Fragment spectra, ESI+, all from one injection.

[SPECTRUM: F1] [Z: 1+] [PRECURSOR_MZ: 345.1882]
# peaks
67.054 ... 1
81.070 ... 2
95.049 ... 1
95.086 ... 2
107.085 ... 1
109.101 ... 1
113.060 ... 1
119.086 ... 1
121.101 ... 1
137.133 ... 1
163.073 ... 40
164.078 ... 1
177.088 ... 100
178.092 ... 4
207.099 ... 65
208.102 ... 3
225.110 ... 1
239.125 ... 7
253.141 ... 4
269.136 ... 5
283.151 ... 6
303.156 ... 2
Best ion formula, uncertain: C13H25N6O5+. Another ion of the same compound would help confirm this. Elutes at 4.5 min.
Peak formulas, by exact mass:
163.073: C6H7N6+ loss of C7H18O5
177.088: C7H9N6+ loss of C6H16O5
239.125: C9H15N6O2+ loss of C4H10O3
253.141: C10H17N6O2+ loss of C3H8O3
269.136: C10H17N6O3+ loss of C3H8O2
283.151: C11H19N6O3+ loss of C2H6O2

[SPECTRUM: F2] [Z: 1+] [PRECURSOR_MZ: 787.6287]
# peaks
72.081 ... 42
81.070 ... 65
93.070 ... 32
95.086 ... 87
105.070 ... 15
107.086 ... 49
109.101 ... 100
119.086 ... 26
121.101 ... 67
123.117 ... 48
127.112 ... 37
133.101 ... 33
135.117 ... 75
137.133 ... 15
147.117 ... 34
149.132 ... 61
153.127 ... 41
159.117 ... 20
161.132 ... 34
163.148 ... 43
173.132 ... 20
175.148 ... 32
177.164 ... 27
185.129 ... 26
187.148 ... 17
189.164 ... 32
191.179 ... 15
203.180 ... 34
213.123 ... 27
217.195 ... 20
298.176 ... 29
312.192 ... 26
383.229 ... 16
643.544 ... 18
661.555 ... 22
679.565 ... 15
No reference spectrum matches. Formula: undetermined. Low-mass fragments fit 173.132 C13H17+, 163.148 C12H19+, 161.132 C12H17+, 159.117 C12H15+, 153.127 C10H17O+, 149.132 C11H17+, 137.133 C10H17+, 127.112 C8H15O+, 119.086 C9H11+, 109.101 C8H13+, 107.086 C8H11+, 105.070 C8H9+, 95.086 C7H11+, 93.070 C7H9+, 81.070 C6H9+, 72.081 C4H10N+. Elutes at 5.5 min.

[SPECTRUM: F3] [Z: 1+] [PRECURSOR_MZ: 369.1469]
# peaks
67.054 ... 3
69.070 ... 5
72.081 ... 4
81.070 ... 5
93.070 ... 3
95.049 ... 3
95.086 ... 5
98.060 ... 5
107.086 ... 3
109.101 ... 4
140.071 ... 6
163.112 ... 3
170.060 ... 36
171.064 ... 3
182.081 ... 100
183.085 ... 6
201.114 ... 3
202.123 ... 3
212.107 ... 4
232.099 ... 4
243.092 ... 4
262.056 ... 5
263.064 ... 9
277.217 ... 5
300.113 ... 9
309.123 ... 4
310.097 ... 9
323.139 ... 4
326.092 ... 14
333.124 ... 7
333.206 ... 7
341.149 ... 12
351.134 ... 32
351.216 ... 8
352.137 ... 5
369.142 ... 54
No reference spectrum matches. Formula: undetermined. Low-mass fragments fit 140.071 C7H10NO2+, 98.060 C5H8NO+, 81.070 C6H9+. Elutes at 4.5 min.

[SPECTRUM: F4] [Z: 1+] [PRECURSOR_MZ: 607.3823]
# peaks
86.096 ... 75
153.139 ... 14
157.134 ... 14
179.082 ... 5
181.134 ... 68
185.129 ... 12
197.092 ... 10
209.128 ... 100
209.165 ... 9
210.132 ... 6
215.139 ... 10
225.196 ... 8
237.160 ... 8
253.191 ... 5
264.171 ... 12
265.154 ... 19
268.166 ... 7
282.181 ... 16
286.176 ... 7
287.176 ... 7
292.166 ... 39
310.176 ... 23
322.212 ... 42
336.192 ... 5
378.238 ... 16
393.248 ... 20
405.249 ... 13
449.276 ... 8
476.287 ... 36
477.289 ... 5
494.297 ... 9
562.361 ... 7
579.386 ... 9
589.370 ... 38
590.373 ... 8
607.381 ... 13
Ion C30H51N6O7+, likely [M+H]+ of C30H50N6O7; structure open. Likely class: Carboxylic acids and derivatives. Elutes at 4.5 min.
Chance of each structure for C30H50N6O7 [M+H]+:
fusahexin, CC(C)CC1NC(=O)C(C)NC(=O)C(CC(C)C)NC(=O)C(CC(C)C)NC(=O)C2CCC3OC(C)C(NC1=O)C(=O)N32: 0.16
something else: 0.84
Peak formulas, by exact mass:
86.096: C5H12N+
153.139: C9H17N2+
157.134: C8H17N2O+
179.082: C9H11N2O2+
181.134: C10H17N2O+
185.129: C9H17N2O2+
197.092: C9H13N2O3+
209.128: C11H17N2O2+
209.165: C12H21N2O+
215.139: C10H19N2O3+
225.196: C13H25N2O+
237.160: C13H21N2O2+
253.191: C14H25N2O2+
264.171: C14H22N3O2+
265.154: C14H21N2O3+
268.166: C13H22N3O3+
282.181: C14H24N3O3+
286.176: C13H24N3O4+
287.176: C17H23N2O2+
292.166: C15H22N3O3+
310.176: C15H24N3O4+
322.212: C17H28N3O3+
336.192: C17H26N3O4+
378.238: C20H32N3O4+
405.249: C21H33N4O4+
449.276: C23H37N4O5+ loss of C7H14N2O2
476.287: C24H38N5O5+ loss of C6H13NO2
494.297: C24H40N5O6+ loss of C6H11NO
562.361: C29H48N5O6+ loss of CH3NO
579.386: C29H51N6O6+ loss of CO
589.370: C30H49N6O6+ loss of H2O
607.381: C30H51N6O7+ precursor

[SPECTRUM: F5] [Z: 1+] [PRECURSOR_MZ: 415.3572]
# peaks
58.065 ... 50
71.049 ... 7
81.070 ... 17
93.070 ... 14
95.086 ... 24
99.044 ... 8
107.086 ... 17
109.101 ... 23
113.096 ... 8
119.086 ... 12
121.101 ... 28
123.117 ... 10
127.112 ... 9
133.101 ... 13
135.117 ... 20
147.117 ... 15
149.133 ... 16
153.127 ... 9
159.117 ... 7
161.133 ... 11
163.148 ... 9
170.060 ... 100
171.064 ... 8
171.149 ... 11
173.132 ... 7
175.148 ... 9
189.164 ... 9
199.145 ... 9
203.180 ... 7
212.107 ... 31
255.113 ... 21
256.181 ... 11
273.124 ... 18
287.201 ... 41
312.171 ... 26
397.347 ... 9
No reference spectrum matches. Formula: undetermined. Low-mass fragments fit 173.132 C13H17+, 171.149 C9H19N2O+, 163.148 C12H19+, 161.133 C12H17+, 159.117 C12H15+, 153.127 C10H17O+, 149.133 C11H17+, 127.112 C8H15O+, 119.086 C9H11+, 113.096 C7H13O+, 109.101 C8H13+, 107.086 C8H11+, 99.044 C5H7O2+, 95.086 C7H11+, 93.070 C7H9+, 81.070 C6H9+, 71.049 C4H7O+, 58.065 C3H8N+. Elutes at 4.5 min.

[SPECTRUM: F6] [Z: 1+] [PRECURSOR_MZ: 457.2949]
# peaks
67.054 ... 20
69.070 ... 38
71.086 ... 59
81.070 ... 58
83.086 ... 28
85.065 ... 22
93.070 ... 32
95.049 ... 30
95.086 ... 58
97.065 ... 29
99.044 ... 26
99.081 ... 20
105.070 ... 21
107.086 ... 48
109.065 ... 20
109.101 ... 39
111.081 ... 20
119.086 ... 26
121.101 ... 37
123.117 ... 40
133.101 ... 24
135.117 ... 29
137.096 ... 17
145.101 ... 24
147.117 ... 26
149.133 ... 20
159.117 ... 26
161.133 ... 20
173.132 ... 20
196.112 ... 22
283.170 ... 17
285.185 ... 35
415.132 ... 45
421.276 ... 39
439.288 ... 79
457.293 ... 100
Best ion formula, uncertain: C28H41O5+. Elutes at 4.7 min.
Peak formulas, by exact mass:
67.054: C5H7+
69.070: C5H9+
71.086: C5H11+
81.070: C6H9+
83.086: C6H11+
85.065: C5H9O+
93.070: C7H9+
95.049: C6H7O+
95.086: C7H11+
97.065: C6H9O+
99.044: C5H7O2+
99.081: C6H11O+
105.070: C8H9+
107.086: C8H11+
109.065: C7H9O+
109.101: C8H13+
111.081: C7H11O+
119.086: C9H11+
137.096: C9H13O+
145.101: C11H13+
149.133: C11H17+
159.117: C12H15+
161.133: C12H17+
173.132: C13H17+
283.170: C19H23O2+ loss of C9H18O3
285.185: C19H25O2+ loss of C9H16O3
457.293: C28H41O5+ precursor

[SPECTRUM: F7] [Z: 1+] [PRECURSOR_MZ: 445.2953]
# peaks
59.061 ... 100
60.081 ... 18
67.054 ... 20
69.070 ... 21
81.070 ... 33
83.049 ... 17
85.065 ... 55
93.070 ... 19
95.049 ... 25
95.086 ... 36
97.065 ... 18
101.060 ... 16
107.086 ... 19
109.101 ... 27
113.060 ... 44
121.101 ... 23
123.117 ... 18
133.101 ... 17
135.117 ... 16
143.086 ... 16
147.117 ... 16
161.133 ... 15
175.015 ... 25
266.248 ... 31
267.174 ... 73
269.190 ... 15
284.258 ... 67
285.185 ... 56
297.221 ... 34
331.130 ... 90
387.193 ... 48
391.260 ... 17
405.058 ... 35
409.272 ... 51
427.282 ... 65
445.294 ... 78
Best ion formula, uncertain: C27H41O5+. Elutes at 5.6 min.
Peak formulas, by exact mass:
67.054: C5H7+
69.070: C5H9+
81.070: C6H9+
83.049: C5H7O+
85.065: C5H9O+
93.070: C7H9+
95.049: C6H7O+
95.086: C7H11+
97.065: C6H9O+
101.060: C5H9O2+
107.086: C8H11+
109.101: C8H13+
113.060: C6H9O2+
143.086: C11H11+
161.133: C12H17+
267.174: C19H23O+ loss of C8H18O4
269.190: C19H25O+ loss of C8H16O4
285.185: C19H25O2+ loss of C8H16O3
297.221: C21H29O+ loss of C6H12O4
445.294: C27H41O5+ precursor

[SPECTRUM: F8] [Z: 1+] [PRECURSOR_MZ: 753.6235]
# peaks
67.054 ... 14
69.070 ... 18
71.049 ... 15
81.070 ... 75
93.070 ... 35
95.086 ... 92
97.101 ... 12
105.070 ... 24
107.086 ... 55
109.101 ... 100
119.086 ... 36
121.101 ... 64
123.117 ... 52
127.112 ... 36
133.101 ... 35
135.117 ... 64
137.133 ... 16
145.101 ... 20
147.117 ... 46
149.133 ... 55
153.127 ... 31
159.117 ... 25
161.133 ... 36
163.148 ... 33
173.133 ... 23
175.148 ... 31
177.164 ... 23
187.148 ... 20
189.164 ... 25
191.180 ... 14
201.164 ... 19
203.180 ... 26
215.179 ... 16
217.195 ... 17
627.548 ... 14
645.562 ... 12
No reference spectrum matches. Candidate ion formulas, none certain: C45H85O8+, score 0.85. Top candidate: [M+H]+ of C45H84O8. If C45H85O8+: fragment formulas: 217.195 C16H25+, 215.179 C16H23+, 203.180 C15H23+, 201.164 C15H21+, 191.180 C14H23+, 189.164 C14H21+, 187.148 C14H19+, 177.164 C13H21+, 175.148 C13H19+, 173.133 C13H17+, 163.148 C12H19+, 161.133 C12H17+, 159.117 C12H15+, 153.127 C10H17O+, 149.133 C11H17+, 145.101 C11H13+, 137.133 C10H17+, 127.112 C8H15O+, 119.086 C9H11+, 109.101 C8H13+, 107.086 C8H11+, 105.070 C8H9+, 97.101 C7H13+, 95.086 C7H11+, 93.070 C7H9+, 81.070 C6H9+, 71.049 C4H7O+, 69.070 C5H9+, 67.054 C5H7+. Elutes at 5.6 min.

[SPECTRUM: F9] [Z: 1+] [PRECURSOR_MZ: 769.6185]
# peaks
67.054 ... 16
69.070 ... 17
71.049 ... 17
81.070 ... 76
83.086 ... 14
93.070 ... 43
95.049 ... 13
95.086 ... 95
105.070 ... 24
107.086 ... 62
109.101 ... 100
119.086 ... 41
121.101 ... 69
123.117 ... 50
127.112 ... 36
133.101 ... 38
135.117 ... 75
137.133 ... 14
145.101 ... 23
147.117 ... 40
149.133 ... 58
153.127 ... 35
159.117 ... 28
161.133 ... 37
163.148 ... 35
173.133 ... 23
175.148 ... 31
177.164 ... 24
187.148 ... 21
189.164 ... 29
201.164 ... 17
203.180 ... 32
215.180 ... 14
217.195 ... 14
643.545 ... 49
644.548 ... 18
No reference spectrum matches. Formula: undetermined. Low-mass fragments fit 173.133 C13H17+, 163.148 C12H19+, 161.133 C12H17+, 159.117 C12H15+, 153.127 C10H17O+, 149.133 C11H17+, 145.101 C11H13+, 137.133 C10H17+, 127.112 C8H15O+, 119.086 C9H11+, 109.101 C8H13+, 107.086 C8H11+, 105.070 C8H9+, 95.086 C7H11+, 95.049 C6H7O+, 93.070 C7H9+, 83.086 C6H11+, 81.070 C6H9+, 71.049 C4H7O+, 69.070 C5H9+, 67.054 C5H7+. Elutes at 5.2 min.

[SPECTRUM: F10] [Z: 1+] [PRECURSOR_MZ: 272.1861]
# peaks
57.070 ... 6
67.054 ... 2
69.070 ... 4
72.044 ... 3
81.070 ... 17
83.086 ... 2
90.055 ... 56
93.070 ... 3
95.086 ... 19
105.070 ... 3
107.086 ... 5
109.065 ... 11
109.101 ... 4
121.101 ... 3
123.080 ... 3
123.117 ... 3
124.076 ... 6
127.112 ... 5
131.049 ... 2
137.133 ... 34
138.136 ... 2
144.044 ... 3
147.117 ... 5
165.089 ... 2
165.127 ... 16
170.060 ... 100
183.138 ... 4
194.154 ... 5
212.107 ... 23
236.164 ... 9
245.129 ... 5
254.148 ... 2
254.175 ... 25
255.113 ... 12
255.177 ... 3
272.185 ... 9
Best ion formula, uncertain: C14H26NO4+. This scan alone may not settle the call. Elutes at 4.5 min.
Peak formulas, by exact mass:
57.070: C4H9+
69.070: C5H9+
81.070: C6H9+ loss of C8H17NO4
90.055: C3H8NO2+ loss of C11H18O2
95.086: C7H11+ loss of C7H15NO4
107.086: C8H11+ loss of C6H15NO4
109.065: C7H9O+ loss of C7H17NO3
109.101: C8H13+ loss of C6H13NO4
124.076: C7H10NO+ loss of C7H16O3
127.112: C8H15O+ loss of C6H11NO3
137.133: C10H17+ loss of C4H9NO4
165.127: C11H17O+ loss of C3H9NO3
183.138: C11H19O2+ loss of C3H7NO2
194.154: C12H20NO+ loss of C2H6O3
236.164: C14H22NO2+ loss of 2 H2O
254.175: C14H24NO3+ loss of H2O
272.185: C14H26NO4+ precursor

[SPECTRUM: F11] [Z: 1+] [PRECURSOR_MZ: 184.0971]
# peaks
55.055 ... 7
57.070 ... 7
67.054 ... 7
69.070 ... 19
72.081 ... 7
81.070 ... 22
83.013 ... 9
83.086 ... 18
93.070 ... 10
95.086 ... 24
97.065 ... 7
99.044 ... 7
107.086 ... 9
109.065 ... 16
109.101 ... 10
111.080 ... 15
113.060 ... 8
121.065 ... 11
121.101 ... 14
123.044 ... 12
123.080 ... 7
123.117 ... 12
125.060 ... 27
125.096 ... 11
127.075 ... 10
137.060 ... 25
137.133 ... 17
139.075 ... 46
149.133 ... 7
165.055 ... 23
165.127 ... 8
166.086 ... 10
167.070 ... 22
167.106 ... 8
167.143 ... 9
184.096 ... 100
Composition C9H14NO3+; not identified further. This scan alone may not settle the call. Elutes at 4.2 min.
Peak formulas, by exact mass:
55.055: C4H7+ loss of C5H7NO3
57.070: C4H9+ loss of C5H5NO3
67.054: C5H7+ loss of C4H7NO3
69.070: C5H9+ loss of C4H5NO3
81.070: C6H9+ loss of C3H5NO3
83.013: C4H3O2+ loss of C5H11NO
83.086: C6H11+ loss of C3H3NO3
93.070: C7H9+ loss of C2H5NO3
95.086: C7H11+ loss of C2H3NO3
97.065: C6H9O+ loss of C3H5NO2
99.044: C5H7O2+ loss of C4H7NO
107.086: C8H11+ loss of CH3NO3
109.065: C7H9O+ loss of C2H5NO2
109.101: C8H13+ loss of CHNO3
111.080: C7H11O+ loss of C2H3NO2
113.060: C6H9O2+ loss of C3H5NO
121.065: C8H9O+ loss of CH5NO2
123.044: C7H7O2+ loss of C2H7NO
123.080: C8H11O+ loss of CH3NO2
125.060: C7H9O2+ loss of C2H5NO
125.096: C8H13O+ loss of CHNO2
127.075: C7H11O2+ loss of C2H3NO
137.060: C8H9O2+ loss of CH5NO
139.075: C8H11O2+ loss of CH3NO
166.086: C9H12NO2+ loss of H2O
167.070: C9H11O3+ loss of NH3
184.096: C9H14NO3+ precursor

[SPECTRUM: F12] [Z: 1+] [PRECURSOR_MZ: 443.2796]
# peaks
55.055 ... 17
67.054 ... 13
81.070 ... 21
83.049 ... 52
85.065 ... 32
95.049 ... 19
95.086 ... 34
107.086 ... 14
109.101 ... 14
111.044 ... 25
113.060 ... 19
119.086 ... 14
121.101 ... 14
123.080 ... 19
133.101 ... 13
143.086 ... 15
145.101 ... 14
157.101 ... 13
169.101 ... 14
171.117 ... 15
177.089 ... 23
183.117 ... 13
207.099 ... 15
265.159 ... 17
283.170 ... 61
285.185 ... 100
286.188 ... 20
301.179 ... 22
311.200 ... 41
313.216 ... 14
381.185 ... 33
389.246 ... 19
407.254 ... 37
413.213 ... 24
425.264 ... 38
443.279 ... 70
Best ion formula, uncertain: C27H39O5+. Elutes at 4.6 min.
Peak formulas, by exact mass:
55.055: C4H7+
67.054: C5H7+
81.070: C6H9+
83.049: C5H7O+
85.065: C5H9O+
95.049: C6H7O+
95.086: C7H11+
107.086: C8H11+
109.101: C8H13+
111.044: C6H7O2+
113.060: C6H9O2+
119.086: C9H11+
123.080: C8H11O+
143.086: C11H11+
145.101: C11H13+
157.101: C12H13+
169.101: C13H13+
171.117: C13H15+
183.117: C14H15+
265.159: C19H21O+ loss of C8H18O4
283.170: C19H23O2+ loss of C8H16O3
285.185: C19H25O2+ loss of C8H14O3
301.179: C19H25O3+ loss of C8H14O2
311.200: C21H27O2+ loss of C6H12O3
313.216: C21H29O2+ loss of C6H10O3
443.279: C27H39O5+ precursor

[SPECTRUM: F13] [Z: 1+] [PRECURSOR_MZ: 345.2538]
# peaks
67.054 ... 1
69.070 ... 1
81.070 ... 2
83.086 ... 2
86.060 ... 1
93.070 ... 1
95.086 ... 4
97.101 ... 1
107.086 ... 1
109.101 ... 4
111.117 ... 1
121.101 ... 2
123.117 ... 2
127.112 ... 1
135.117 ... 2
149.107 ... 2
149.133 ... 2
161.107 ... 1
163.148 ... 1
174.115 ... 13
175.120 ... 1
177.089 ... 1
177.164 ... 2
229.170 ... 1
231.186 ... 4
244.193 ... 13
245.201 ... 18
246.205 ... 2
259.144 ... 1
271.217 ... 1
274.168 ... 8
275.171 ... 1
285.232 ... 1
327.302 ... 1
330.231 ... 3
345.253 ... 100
Ion C21H33N2O2+, likely [M+H]+ of C21H32N2O2; structure open. Elutes at 5.3 min.
Peak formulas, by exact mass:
69.070: C5H9+
81.070: C6H9+
83.086: C6H11+
86.060: C4H8NO+
93.070: C7H9+
95.086: C7H11+
97.101: C7H13+
107.086: C8H11+
109.101: C8H13+
149.107: C9H13N2+ loss of C12H20O2
149.133: C11H17+ loss of C10H16N2O2
161.107: C10H13N2+ loss of C11H20O2
163.148: C12H19+ loss of C9H14N2O2
174.115: C11H14N2+•
177.164: C13H21+ loss of C8H12N2O2
229.170: C15H21N2+ loss of C6H12O2
231.186: C15H23N2+ loss of C6H10O2
244.193: C16H24N2+•
245.201: C16H25N2+ loss of C5H8O2
259.144: C15H19N2O2+ loss of C6H14
274.168: C16H22N2O2+•
285.232: C19H29N2+ loss of C2H4O2
330.231: C20H30N2O2+•
345.253: C21H33N2O2+ precursor

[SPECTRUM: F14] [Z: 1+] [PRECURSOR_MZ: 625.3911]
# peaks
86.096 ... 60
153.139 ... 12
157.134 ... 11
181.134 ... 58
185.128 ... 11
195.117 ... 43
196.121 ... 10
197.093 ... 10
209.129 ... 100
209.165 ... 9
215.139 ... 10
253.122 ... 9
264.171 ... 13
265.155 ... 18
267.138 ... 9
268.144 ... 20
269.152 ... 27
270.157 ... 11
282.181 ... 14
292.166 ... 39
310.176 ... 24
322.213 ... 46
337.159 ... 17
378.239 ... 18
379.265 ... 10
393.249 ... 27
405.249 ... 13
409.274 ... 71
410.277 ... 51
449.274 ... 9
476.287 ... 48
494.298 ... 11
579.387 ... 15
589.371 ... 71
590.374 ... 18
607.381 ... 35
Ion C30H53N6O8+, likely [M+H]+ of C30H52N6O8; structure open. Elutes at 4.5 min.
Peak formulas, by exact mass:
86.096: C5H12N+
153.139: C9H17N2+
157.134: C8H17N2O+
181.134: C10H17N2O+
185.128: C9H17N2O2+
195.117: C15H15+
197.093: C9H13N2O3+
209.129: C11H17N2O2+
209.165: C12H21N2O+
215.139: C10H19N2O3+
253.122: C17H17O2+
264.171: C14H22N3O2+
265.155: C14H21N2O3+
267.138: C18H19O2+
269.152: C16H19N3O+•
282.181: C14H24N3O3+
292.166: C15H22N3O3+
310.176: C15H24N3O4+
322.213: C17H28N3O3+
337.159: C25H21O+
378.239: C20H32N3O4+
410.277: C20H36N5O4+
476.287: C24H38N5O5+ loss of C6H15NO3
494.298: C24H40N5O6+ loss of C6H13NO2
579.387: C29H51N6O6+ loss of CH2O2
589.371: C30H49N6O6+ loss of 2 H2O
607.381: C30H51N6O7+ loss of H2O

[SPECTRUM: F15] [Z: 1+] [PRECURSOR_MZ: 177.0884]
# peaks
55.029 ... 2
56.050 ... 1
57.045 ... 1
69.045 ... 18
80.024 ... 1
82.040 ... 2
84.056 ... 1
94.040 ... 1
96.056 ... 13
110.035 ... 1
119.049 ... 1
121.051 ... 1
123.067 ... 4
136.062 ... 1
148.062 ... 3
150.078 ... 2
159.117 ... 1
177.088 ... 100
Ion C7H9N6+, likely [M+H]+ of C7H8N6; structure open. Elutes at 4.3 min.
Peak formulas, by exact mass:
55.029: C2H3N2+ loss of C5H6N4
56.050: C3H6N+ loss of C4H3N5
57.045: C2H5N2+ loss of C5H4N4
69.045: C3H5N2+ loss of C4H4N4
80.024: C3H2N3+ loss of C4H7N3
82.040: C3H4N3+ loss of C4H5N3
84.056: C3H6N3+ loss of C4H3N3
94.040: C4H4N3+ loss of C3H5N3
96.056: C4H6N3+ loss of C3H3N3
121.051: C5H5N4+ loss of C2H4N2
123.067: C5H7N4+ loss of C2H2N2
136.062: C5H6N5+ loss of C2H3N
148.062: C6H6N5+ loss of CH3N
150.078: C6H8N5+ loss of HCN
177.088: C7H9N6+ precursor

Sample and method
Source: Alternaria
MS platform: Q Exactive
Method: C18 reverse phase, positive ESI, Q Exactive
Extract: ethyl acetate
Material: fungal culture extract
Time: 3 weeks
Dataset: Chemical and Genetic Fungal Diversity
Repository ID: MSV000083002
